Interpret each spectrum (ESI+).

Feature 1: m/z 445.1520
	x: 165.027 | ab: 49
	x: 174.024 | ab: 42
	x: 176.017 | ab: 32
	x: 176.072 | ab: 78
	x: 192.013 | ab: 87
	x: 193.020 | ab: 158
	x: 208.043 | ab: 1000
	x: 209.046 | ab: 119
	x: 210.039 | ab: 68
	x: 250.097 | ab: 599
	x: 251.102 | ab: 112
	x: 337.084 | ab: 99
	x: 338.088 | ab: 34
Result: Tentative formulas, best first: C21H25N4O5S+ 0.23. Retention time: 369 s.

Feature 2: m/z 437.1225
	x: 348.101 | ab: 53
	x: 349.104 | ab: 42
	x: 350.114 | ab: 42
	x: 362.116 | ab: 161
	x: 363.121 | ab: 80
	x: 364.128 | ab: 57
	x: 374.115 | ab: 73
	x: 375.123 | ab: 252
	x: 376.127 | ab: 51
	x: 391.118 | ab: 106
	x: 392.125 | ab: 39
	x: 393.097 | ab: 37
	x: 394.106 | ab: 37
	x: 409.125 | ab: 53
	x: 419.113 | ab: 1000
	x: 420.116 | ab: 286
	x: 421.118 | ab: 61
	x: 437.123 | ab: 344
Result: Mass differences fit H2O to 419.113, CH2O2 to 391.118. Tentative formulas, best first: C22H22NaO8+ 0.15. Retention time: 521 s.

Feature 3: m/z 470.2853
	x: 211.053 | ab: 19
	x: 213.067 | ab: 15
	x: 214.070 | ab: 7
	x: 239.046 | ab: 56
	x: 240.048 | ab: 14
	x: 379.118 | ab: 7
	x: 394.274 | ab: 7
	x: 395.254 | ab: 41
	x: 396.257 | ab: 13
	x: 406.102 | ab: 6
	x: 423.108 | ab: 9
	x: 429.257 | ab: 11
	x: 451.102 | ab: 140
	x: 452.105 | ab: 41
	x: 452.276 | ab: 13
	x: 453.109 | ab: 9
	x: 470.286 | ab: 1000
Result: Composition C26H41NNaO5+; not identified further. This ion alone may not settle the call. Retention time: 578 s.

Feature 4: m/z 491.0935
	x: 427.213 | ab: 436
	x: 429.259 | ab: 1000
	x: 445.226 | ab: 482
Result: Composition C25H16N4NaO6+; not identified further. This ion alone may not settle the call. Much of the strong signal is not assigned to this ion. Retention time: 579 s.

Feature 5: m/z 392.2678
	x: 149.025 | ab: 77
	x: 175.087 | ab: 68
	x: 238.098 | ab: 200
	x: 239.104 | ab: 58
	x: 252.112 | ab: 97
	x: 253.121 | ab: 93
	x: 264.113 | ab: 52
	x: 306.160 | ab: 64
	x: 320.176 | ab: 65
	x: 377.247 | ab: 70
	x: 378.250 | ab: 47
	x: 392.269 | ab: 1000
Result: [M+H]+ of C25H33N3O; a weak lead is Streptorubin, CCCCC1CCCCCCC2=NC(=Cc3[nH]c(-c4ccc[nH]4)cc3OC)C1=C2 or something close to it. (p = 0.51). Retention time: 624 s.
Structure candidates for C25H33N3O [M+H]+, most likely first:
- Streptorubin, CCCCC1CCCCCCC2=NC(=Cc3[nH]c(-c4ccc[nH]4)cc3OC)C1=C2 42%
- Butylcycloheptylprodigiosin, CCCCC1CCCCCCc2[nH]c(C=c3[nH]c(=C4C=CC=N4)cc3OC)cc21 19%
- not listed 39%
Peaks:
- 175.087 C10H11N2O+
- 238.098 C14H12N3O+
- 252.112 C15H14N3O+
- 264.113 C16H14N3O+
- 306.160 C19H20N3O+
- 320.176 C20H22N3O+
- 392.269 C25H34N3O+ precursor

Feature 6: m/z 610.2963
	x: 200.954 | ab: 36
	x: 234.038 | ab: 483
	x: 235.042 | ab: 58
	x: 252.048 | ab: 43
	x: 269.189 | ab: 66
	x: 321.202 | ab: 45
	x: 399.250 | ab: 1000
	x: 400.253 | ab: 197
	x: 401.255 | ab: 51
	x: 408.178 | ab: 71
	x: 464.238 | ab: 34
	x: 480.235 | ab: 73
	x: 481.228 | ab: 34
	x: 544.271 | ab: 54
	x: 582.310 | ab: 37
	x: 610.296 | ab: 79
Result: Likely alpha-Lipomycin, CC(C=CC=CC=CC=CC(O)=C1C(=O)C(CCC(=O)O)N(C)C1=O)=CC(C)C(OC1CC(O)C(O)C(C)O1)C(C)C (C32H45NO9, [M+Na]+). (p = 0.82). Retention time: 687 s.
Structure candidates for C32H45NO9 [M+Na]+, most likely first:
- alpha-Lipomycin, CC(C=CC=CC=CC=CC(O)=C1C(=O)C(CCC(=O)O)N(C)C1=O)=CC(C)C(OC1CC(O)C(O)C(C)O1)C(C)C 82%
- not listed 18%
Peaks:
- 321.202 C17H30NaO4+
- 610.296 C32H45NNaO9+ precursor

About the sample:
Species: Streptomyces
Instrument: Bruker maXis ESI Quadrupole TOF
Run details: medium: YPM agar; extract: methanol, solid phase extraction; material: agar culture extract
Keywords: Streptomyces, Insect-associated
MassIVE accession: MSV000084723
